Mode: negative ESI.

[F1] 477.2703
vs (above 70% of base peak):
59.0138 [C2H3O2-]
m (10-30%):
50.9789 97.0658 [C6H9O-] 113.0606 [C6H9O2-] 132.0056 315.7746 400.2285
Call: Ion formula probably C23H41O10-. This ion alone may not settle the call. Estimated probability 0.75. The spectrum may be mixed. RT = 95 s Energy setting: 30.

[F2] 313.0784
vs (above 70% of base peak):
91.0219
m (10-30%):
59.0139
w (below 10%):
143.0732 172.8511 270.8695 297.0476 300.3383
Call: Tentative formulas, best first: C11H21O6S2-, score 0.78. Top candidate: [M-H]- of C11H22O6S2. Under C11H21O6S2-: main product ions: 297.0476 C10H17O6S2-, 91.0219 C3H7OS-, 59.0139 C2H3O2-. The spectrum may be mixed. RT = 96 s Energy setting: 30.

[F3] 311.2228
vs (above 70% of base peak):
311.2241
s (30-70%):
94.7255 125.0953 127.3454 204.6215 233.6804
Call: Ion formula probably C18H31O4-. This scan alone may not settle the call. The spectrum may be mixed. RT = 95 s Energy setting: 30.

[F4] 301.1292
vs (above 70% of base peak):
59.0139 [C2H3O2-]
m (10-30%):
87.0087 [C3H3O3-] 93.1960 126.6195 136.6362
Call: The ion is C14H21O7-. Estimated probability 0.90. The spectrum may be mixed. RT = 96 s Energy setting: 30.

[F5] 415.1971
vs (above 70% of base peak):
59.0138 [C2H3O2-]
m (10-30%):
87.0087 [C3H3O3-] 98.9112 114.9172 137.0988 143.0712 [C7H11O3-] 188.8416
Call: Ion formula probably C20H31O9-. Estimated probability 0.71. The spectrum may be mixed. RT = 97 s Energy setting: 30.

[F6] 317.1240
vs (above 70% of base peak):
59.0138 [C2H3O2-]
s (30-70%):
99.0452 [C5H7O2-] 217.0725 [C9H13O6-] 235.9736
m (10-30%):
55.9178 57.0344 [C3H5O-] 71.8948 87.0090 [C3H3O3-] 113.0611 [C6H9O2-] 147.0744 180.1308 234.9762
Call: The ion is C14H21O8-. This scan alone may not settle the call. Estimated probability 0.93. The spectrum may be mixed. RT = 96 s Energy setting: 30.

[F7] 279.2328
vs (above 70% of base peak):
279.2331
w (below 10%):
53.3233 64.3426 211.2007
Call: Ion formula probably C18H31O2-. This ion alone may not settle the call. RT = 96 s Energy setting: 30.

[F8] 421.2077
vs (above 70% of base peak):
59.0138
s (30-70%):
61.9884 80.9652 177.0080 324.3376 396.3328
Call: The ion is C19H33O10-. This scan alone may not settle the call. Much of the strong signal is not assigned to this ion. The spectrum may be mixed. RT = 95 s Energy setting: 30.

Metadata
Species: Caenorhabditis elegans
Mass spectrometer: Thermo Orbitrap ID-X Tribrid
Method: negative mode lipidomics, C18
Material: whole worms (day 1 adults)
Medium: NGM plates with OP50, 51 mM NaCl
Time: day 1 adult
Genotype: osm-8(dr170) mutant
Sample: sample source: C.Elegans tissue
Project: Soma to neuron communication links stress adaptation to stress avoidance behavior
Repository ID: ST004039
